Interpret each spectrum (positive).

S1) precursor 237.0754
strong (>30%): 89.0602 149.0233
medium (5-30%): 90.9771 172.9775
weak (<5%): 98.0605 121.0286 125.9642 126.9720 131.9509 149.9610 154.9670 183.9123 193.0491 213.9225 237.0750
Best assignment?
Best ion formula, uncertain: C12H13O5+. Confidence 0.85. Observed at 232 s.
Chance of each structure: 2-[2-(2-hydroxyethoxy)ethoxycarbonyl]benzoic acid, O=C(O)c1ccccc1C(=O)OCCOCCO as [M+H-H2O]+: 0.30; O=C1OCCOCCOC(=O)c2ccccc21 as [M+H]+: 0.06; bis(2-hydroxyethyl) benzene-1,2-dicarboxylate, O=C(OCCO)c1ccccc1C(=O)OCCO as [M+H-H2O]+: 0.05; O=C1OCCOCCOC(=O)c2ccc1cc2 as [M+H]+: 0.04; 2-(2-ethenoxyethoxycarbonyl)benzoic acid, C=COCCOC(=O)c1ccccc1C(=O)O as [M+H]+: 0.04; something else: 0.51
Assigned peaks: 237.0750 precursor; 149.0233 C8H5O3+ (loss of C4H8O2); 89.0602 C4H9O2+

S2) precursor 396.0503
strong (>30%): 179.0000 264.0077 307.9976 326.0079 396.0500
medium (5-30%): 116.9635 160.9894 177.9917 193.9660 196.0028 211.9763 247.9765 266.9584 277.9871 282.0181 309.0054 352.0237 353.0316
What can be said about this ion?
Probably not a sample metabolite as such: iron adduct ion, FeC17H19NO5Na+. Confidence 0.81. Observed at 233 s.

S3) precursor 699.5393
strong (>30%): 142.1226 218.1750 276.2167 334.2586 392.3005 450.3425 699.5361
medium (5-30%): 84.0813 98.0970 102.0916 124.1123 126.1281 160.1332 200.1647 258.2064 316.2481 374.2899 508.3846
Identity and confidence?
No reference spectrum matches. Formula: undetermined. Low-mass fragments fit 160.1332 C8H18NO2+, 142.1226 C8H16NO+, 126.1281 C8H16N+, 124.1123 C8H14N+, 102.0916 C5H12NO+, 98.0970 C6H12N+, 84.0813 C5H10N+. Possible markers: 84.0813 (lysine or pipecolate immonium). Observed at 233 s.

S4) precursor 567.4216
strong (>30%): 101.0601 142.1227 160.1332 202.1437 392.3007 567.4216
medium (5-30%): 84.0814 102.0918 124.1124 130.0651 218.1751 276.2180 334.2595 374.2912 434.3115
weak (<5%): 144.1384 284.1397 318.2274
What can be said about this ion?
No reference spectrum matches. Candidate ion formulas, none certain: C28H59N2O9+ (97% of fragment height). Low-mass fragments fit 160.1332 C8H18NO2+, 142.1227 C8H16NO+, 130.0651 C9H8N+, 124.1124 C8H14N+, 102.0918 C5H12NO+, 101.0601 C5H9O2+, 84.0814 C5H10N+. Observed at 235 s.

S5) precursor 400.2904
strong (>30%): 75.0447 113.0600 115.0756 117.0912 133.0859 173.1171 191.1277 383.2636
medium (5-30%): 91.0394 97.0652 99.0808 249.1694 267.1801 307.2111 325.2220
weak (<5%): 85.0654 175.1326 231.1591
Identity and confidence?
Ion C18H42NO8+, likely [M+NH4]+ of C18H38O8; structure open. Confidence 0.90. Observed at 237 s.
Assigned peaks: 383.2636 C18H39O8+ (loss of NH3); 325.2220 C15H33O7+ (loss of C3H9NO); 307.2111 C15H31O6+ (loss of C3H11NO2); 267.1801 C12H27O6+; 191.1277 C9H19O4+; 175.1326 C9H19O3+; 173.1171 C9H17O3+; 133.0859 C6H13O3+; 117.0912 C6H13O2+; 115.0756 C6H11O2+; 113.0600 C6H9O2+; 99.0808 C6H11O+; 97.0652 C6H9O+; 91.0394 C3H7O3+; 75.0447 C3H7O2+

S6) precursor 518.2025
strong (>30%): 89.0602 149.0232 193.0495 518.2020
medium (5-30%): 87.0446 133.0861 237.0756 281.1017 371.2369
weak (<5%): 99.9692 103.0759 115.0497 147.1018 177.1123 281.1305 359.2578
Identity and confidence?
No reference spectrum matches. Candidate ion formulas, none certain: C26H32NO10+ (84% of fragment height). Under C26H32NO10+: assigned ions: 281.1017 C14H17O6+, 237.0756 C12H13O5+, 193.0495 C10H9O4+, 177.1123 C8H17O4+, 149.0232 C8H5O3+, 133.0861 C6H13O3+, 89.0602 C4H9O2+, 87.0446 C4H7O2+. Observed at 237 s.

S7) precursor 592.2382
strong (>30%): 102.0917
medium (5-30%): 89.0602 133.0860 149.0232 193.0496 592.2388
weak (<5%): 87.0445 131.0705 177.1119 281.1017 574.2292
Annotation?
Best ion formula, uncertain: C29H38NO12+. Confidence 0.50. Observed at 238 s.
Assigned peaks: 592.2388 precursor; 193.0496 C10H9O4+; 149.0232 C8H5O3+; 133.0860 C6H13O3+; 102.0917 C5H12NO+; 89.0602 C4H9O2+

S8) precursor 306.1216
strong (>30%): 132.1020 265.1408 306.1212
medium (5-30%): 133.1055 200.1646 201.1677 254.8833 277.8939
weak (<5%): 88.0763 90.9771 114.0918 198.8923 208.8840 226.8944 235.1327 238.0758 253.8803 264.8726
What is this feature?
Composition C16H17N3NaO2+; not identified further. Another ion of the same compound would help confirm this. Observed at 241 s.

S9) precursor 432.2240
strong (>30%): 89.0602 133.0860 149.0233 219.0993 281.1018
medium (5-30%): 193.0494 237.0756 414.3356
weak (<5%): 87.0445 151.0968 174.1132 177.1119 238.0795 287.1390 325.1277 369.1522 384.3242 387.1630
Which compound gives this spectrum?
Ion C20H34NO9+, likely [M+NH4]+ of C20H30O9; structure open. Confidence 0.71. Observed at 241 s.
Chance of each structure for C20H30O9 [M+NH4]+: CCOCCOCCOC(=O)c1ccccc1C(=O)OCCOCCOCCO (in silico): 0.12; CCC(CO)(CO)COC(=O)c1ccccc1C(=O)OCCOCCOCCO: 0.10; something else: 0.78
Assigned peaks: 237.0756 C12H13O5+; 193.0494 C10H9O4+; 151.0968 C6H15O4+; 149.0233 C8H5O3+; 133.0860 C6H13O3+; 89.0602 C4H9O2+

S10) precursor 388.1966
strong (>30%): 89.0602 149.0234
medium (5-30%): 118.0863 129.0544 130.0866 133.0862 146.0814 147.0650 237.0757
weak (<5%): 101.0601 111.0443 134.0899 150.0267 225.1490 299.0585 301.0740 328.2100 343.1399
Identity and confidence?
Ion C18H30NO8+, likely [M+NH4]+ of C18H26O8; structure open. Confidence 0.75. Observed at 242 s.
Assigned peaks: 149.0234 C8H5O3+; 147.0650 C6H11O4+; 133.0862 C6H13O3+; 129.0544 C6H9O3+; 89.0602 C4H9O2+

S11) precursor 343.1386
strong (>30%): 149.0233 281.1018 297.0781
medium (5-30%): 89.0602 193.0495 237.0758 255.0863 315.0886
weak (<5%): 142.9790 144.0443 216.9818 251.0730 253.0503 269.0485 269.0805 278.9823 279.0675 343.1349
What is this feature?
Composition C16H23O8+; not identified further. Confidence 0.99. Observed at 243 s.
Assigned peaks: 281.1018 C14H17O6+ (loss of C2H6O2); 255.0863 C12H15O6+ (loss of C4H8O2); 237.0758 C12H13O5+; 193.0495 C10H9O4+; 149.0233 C8H5O3+; 89.0602 C4H9O2+

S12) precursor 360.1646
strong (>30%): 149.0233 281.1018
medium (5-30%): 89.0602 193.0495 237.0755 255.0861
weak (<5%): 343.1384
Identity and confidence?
Tentatively bis[2-(2-hydroxyethoxy)ethyl] benzene-1,3-dicarboxylate, O=C(OCCOCCO)c1cccc(C(=O)OCCOCCO)c1 or a related isomer (C16H22O8, [M+NH4]+). Confidence 0.51. Observed at 243 s.
Chance of each structure for C16H22O8 [M+NH4]+: bis[2-(2-hydroxyethoxy)ethyl] benzene-1,4-dicarboxylate, O=C(OCCOCCO)c1ccc(C(=O)OCCOCCO)cc1: 0.30; bis[2-(2-hydroxyethoxy)ethyl] benzene-1,3-dicarboxylate, O=C(OCCOCCO)c1cccc(C(=O)OCCOCCO)c1: 0.28; bis[2-(2-hydroxyethoxy)ethyl] benzene-1,2-dicarboxylate, O=C(OCCOCCO)c1ccccc1C(=O)OCCOCCO: 0.04; something else: 0.38
Assigned peaks: 281.1018 C14H17O6+ (loss of C2H9NO2); 255.0861 C12H15O6+; 193.0495 C10H9O4+; 149.0233 C8H5O3+; 89.0602 C4H9O2+

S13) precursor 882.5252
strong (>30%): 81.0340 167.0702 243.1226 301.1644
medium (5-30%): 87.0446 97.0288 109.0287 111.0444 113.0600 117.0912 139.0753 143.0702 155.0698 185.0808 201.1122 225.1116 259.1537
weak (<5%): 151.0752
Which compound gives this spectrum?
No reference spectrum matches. Formula: undetermined. Low-mass fragments fit 143.0702 C7H11O3+, 117.0912 C6H13O2+, 113.0600 C6H9O2+, 111.0444 C6H7O2+, 109.0287 C6H5O2+, 97.0288 C5H5O2+, 87.0446 C4H7O2+, 81.0340 C5H5O+. Observed at 244 s.

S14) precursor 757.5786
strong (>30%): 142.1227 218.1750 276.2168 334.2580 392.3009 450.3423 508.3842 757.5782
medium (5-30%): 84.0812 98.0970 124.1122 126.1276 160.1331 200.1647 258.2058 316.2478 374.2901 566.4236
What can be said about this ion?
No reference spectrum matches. Formula: undetermined. Low-mass fragments fit 160.1331 C8H18NO2+, 142.1227 C8H16NO+, 126.1276 C8H16N+, 124.1122 C8H14N+, 98.0970 C6H12N+, 84.0812 C5H10N+. Possible markers: 84.0812 (lysine or pipecolate immonium). Observed at 245 s.

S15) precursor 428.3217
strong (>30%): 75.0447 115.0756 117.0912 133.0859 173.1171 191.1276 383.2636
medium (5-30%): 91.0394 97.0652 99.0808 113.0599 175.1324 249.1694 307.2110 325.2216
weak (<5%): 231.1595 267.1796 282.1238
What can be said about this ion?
Best ion formula, uncertain: C20H46NO8+. This spectrum alone may not be enough to confirm it. Confidence 0.57. Observed at 246 s.
Assigned peaks: 383.2636 C18H39O8+ (loss of C2H7N); 325.2216 C15H33O7+; 231.1595 C12H23O4+; 191.1276 C9H19O4+; 175.1324 C9H19O3+; 173.1171 C9H17O3+; 133.0859 C6H13O3+; 117.0912 C6H13O2+; 115.0756 C6H11O2+; 113.0599 C6H9O2+; 99.0808 C6H11O+; 97.0652 C6H9O+; 91.0394 C3H7O3+; 75.0447 C3H7O2+

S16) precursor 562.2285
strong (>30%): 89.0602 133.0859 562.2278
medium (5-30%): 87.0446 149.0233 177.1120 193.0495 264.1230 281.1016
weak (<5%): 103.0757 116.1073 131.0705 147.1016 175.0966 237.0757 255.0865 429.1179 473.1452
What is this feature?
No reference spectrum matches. Candidate ion formulas, none certain: C28H36NO11+ (98% of fragment height). Under C28H36NO11+: assigned ions: 281.1016 C14H17O6+, 264.1230 C14H18NO4+, 237.0757 C12H13O5+, 193.0495 C10H9O4+, 177.1120 C8H17O4+, 149.0233 C8H5O3+, 147.1016 C7H15O3+, 133.0859 C6H13O3+, 89.0602 C4H9O2+, 87.0446 C4H7O2+. Observed at 247 s.

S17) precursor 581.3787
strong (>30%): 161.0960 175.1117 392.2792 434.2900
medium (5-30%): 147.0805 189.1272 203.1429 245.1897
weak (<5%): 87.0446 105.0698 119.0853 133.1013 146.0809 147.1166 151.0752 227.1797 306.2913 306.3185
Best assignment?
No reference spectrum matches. Candidate ion formulas, none certain: C31H53N2O8+ (98% of fragment height). Observed at 248 s.

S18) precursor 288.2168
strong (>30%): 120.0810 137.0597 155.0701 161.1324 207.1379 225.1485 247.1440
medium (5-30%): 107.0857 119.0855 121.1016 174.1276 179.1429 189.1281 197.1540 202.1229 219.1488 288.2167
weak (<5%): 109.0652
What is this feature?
Composition C15H30NO4+; not identified further. Confidence 0.94. Observed at 249 s.
Assigned peaks: 288.2167 precursor; 225.1485 C13H21O3+ (loss of C2H9NO); 207.1379 C13H19O2+ (loss of C2H11NO2); 197.1540 C12H21O2+ (loss of C3H9NO2); 189.1281 C13H17O+ (loss of C2H13NO3); 179.1429 C12H19O+; 174.1276 C12H16N+; 161.1324 C12H17+; 155.0701 C8H11O3+; 137.0597 C8H9O2+; 121.1016 C9H13+; 119.0855 C9H11+; 109.0652 C7H9O+; 107.0857 C8H11+

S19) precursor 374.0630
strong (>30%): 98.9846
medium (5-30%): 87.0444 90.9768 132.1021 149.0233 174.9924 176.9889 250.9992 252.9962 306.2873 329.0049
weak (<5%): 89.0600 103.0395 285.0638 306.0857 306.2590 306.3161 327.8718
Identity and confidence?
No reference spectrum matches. Formula: undetermined. Losses from the precursor: C2H7N to 329.0049. Low-mass fragments fit 132.1021 C6H14NO2+, 87.0444 C4H7O2+. Observed at 253 s.

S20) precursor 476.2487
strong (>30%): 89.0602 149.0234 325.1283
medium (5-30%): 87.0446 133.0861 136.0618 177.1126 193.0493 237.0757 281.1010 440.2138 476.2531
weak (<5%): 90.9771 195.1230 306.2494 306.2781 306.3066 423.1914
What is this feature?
Ion C22H38NO10+, likely [M+NH4]+ of C22H34O10; structure open. Confidence 0.84. Observed at 253 s.
Chance of each structure for C22H34O10 [M+NH4]+: CCOCCOCCOCCOC(=O)c1ccccc1C(=O)OCCOCCOCCO (in silico): 0.07; CCOCCOCCOC(=O)c1ccccc1C(=O)OCCOCCOCCOCCO (in silico): 0.05; something else: 0.88
Assigned peaks: 476.2531 precursor; 237.0757 C12H13O5+; 195.1230 C8H19O5+; 193.0493 C10H9O4+; 177.1126 C8H17O4+; 149.0234 C8H5O3+; 133.0861 C6H13O3+; 89.0602 C4H9O2+; 87.0446 C4H7O2+

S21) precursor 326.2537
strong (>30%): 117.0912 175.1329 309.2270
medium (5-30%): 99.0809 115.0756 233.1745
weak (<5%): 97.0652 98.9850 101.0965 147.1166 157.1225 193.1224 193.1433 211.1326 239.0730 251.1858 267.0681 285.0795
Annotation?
Tentatively PPG (5), CC(O)COC(C)COC(C)COC(C)COC(C)CO or a related isomer (C15H32O6, [M+NH4]+). Confidence 0.57. Observed at 254 s.
Chance of each structure for C15H32O6 [M+NH4]+: PPG (5), CC(O)COC(C)COC(C)COC(C)COC(C)CO: 0.33; OCCCOCCCOCCCOCCCOCCCO: 0.22; CC(O)COCC(C)OCC(C)OCC(C)OCC(C)O (in silico): 0.06; CC(O)COC(C)COCC(C)OCC(C)OCC(C)O: 0.04; CC(O)COCC(C)OC(C)COCC(C)OC(C)CO: 0.03; something else: 0.32
Assigned peaks: 309.2270 C15H33O6+ (loss of NH3); 233.1745 C12H25O4+ (loss of C3H11NO2); 175.1329 C9H19O3+; 117.0912 C6H13O2+; 115.0756 C6H11O2+; 99.0809 C6H11O+

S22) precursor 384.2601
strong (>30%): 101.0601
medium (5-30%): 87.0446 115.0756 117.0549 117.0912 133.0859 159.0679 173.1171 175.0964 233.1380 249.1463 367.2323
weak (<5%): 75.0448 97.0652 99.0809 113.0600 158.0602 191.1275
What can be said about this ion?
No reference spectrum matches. Candidate ion formulas, none certain: C17H38NO8+ (90% of fragment height). Low-mass fragments fit 133.0859 C6H13O3+, 117.0912 C6H13O2+, 117.0549 C5H9O3+, 115.0756 C6H11O2+, 101.0601 C5H9O2+, 87.0446 C4H7O2+. Observed at 255 s.

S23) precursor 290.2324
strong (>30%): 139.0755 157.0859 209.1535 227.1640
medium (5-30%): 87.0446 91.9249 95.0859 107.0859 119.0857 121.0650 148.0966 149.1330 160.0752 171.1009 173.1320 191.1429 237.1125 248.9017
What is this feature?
Best ion formula, uncertain: C15H32NO4+. Confidence 0.84. Observed at 255 s.
Assigned peaks: 227.1640 C13H23O3+ (loss of C2H9NO); 209.1535 C13H21O2+ (loss of C2H11NO2); 191.1429 C13H19O+ (loss of C2H13NO3); 173.1320 C13H17+; 157.0859 C8H13O3+; 149.1330 C11H17+; 148.0966 C6H14NO3+; 139.0755 C8H11O2+; 121.0650 C8H9O+; 119.0857 C9H11+; 107.0859 C8H11+; 95.0859 C7H11+; 87.0446 C4H7O2+

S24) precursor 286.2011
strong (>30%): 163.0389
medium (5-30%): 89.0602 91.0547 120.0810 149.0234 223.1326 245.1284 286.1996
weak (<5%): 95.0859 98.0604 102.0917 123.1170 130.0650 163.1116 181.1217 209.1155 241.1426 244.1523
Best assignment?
Best ion formula, uncertain: C15H28NO4+. This scan alone may not settle the call. Much of the strong signal is not assigned to this ion. Observed at 257 s.

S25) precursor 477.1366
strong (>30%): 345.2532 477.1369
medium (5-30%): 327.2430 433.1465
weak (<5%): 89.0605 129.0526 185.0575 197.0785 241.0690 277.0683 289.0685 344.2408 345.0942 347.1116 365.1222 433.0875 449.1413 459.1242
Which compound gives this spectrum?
Best ion formula, uncertain: C21H26NaO11+. Observed at 260 s.

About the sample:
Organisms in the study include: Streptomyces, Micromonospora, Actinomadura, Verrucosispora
MS platform: Q Exactive
Study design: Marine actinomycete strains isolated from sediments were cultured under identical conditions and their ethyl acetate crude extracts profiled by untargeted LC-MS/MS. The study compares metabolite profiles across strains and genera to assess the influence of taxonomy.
Strain: PTE-006
Method: Q Exactive, C18, positive mode
Time: 7 days
Material: bacterial culture crude extract
Medium: medium A1
Extract: ethyl acetate
Study: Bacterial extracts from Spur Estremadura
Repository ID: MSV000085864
